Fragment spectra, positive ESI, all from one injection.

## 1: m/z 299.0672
strong (>30%): 186.020 [C5H9NNaO3S+] 136.037 [C5H7NNaO2+]
medium (5-30%): 252.171
weak (<5%): 299.067 [C10H16N2NaO5S+ precursor] 253.174 253.155 237.160 205.002 201.007 187.023 186.991 168.981 161.012 152.032 142.017 139.075 136.062 130.050 114.066 114.055 110.071 95.085 95.060 85.028 84.080 81.070 70.065 69.070 57.070
Assignment: Likely formula C10H16N2O5S ([M+Na]+, ion C10H16N2NaO5S+). This ion alone may not settle the call. CE 30.

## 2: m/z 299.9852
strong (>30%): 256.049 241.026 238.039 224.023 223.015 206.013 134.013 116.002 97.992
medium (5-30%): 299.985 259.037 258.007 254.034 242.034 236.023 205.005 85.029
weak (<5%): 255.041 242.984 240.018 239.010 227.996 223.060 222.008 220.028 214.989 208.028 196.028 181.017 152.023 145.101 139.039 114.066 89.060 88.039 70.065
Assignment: Reads as calcium adduct ion (CaC9H10NO6S+). CE 30.

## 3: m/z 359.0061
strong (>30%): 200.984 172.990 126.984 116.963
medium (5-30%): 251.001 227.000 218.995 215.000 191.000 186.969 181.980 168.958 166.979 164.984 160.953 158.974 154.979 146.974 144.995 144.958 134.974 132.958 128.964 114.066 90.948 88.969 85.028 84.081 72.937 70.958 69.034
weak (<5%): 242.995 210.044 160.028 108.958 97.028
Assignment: Likely inorganic or metal-containing ion. CE 50.

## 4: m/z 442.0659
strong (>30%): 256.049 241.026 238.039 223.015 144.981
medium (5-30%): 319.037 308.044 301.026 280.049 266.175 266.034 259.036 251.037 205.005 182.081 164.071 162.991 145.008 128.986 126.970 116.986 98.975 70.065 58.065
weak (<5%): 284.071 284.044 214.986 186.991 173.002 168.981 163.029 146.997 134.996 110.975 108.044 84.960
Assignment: Likely metal adduct ion. CE 50.

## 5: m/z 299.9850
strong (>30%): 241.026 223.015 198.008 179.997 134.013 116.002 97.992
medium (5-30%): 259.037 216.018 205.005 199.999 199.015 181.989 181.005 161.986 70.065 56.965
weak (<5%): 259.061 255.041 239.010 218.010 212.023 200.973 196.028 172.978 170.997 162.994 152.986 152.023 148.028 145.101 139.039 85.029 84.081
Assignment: Reads as calcium adduct ion (CaC9H10NO6S+). CE 60.

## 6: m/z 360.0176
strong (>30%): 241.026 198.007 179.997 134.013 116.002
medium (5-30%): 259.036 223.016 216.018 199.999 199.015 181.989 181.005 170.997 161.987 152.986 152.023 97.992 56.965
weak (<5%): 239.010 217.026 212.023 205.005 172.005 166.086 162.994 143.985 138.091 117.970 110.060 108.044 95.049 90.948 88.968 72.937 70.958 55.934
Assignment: Reads as calcium adduct ion (CaC18H10NO5+). CE 80.

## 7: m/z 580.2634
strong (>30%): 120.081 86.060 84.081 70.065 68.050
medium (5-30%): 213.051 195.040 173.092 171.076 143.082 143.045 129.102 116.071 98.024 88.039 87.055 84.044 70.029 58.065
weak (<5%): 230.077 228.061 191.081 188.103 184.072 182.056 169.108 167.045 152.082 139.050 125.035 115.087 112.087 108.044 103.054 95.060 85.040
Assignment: Low-mass fragments fit 173.092 C7H13N2O3+, 171.076 C7H11N2O3+, 143.082 C6H11N2O2+, 143.045 C5H7N2O3+, 129.102 C6H13N2O+, 120.081 C8H10N+, 116.071 C5H10NO2+, 98.024 C4H4NO2+, 88.039 C3H6NO2+, 87.055 C3H7N2O+, 86.060 C4H8NO+, 84.081 C5H10N+, 84.044 C4H6NO+, 70.065 C4H8N+, 70.029 C3H4NO+, 68.050 C4H6N+, 58.065 C3H8N+. Commonly read as 120.081 (phenylalanine immonium), 84.081 (lysine or pipecolate immonium), 70.065 (proline immonium), though other structures fit. Candidate ion formulas, none certain: C29H39N3NaO8+ (score 0.14, explains 100%). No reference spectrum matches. CE 80.

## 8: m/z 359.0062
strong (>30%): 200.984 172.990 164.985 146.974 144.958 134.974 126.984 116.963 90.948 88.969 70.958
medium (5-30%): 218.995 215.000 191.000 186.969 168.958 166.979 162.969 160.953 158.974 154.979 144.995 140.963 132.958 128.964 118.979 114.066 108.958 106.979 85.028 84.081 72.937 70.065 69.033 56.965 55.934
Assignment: Likely inorganic or metal-containing ion. CE 60.

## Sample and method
Organism listed for the study: Homo sapiens
Project: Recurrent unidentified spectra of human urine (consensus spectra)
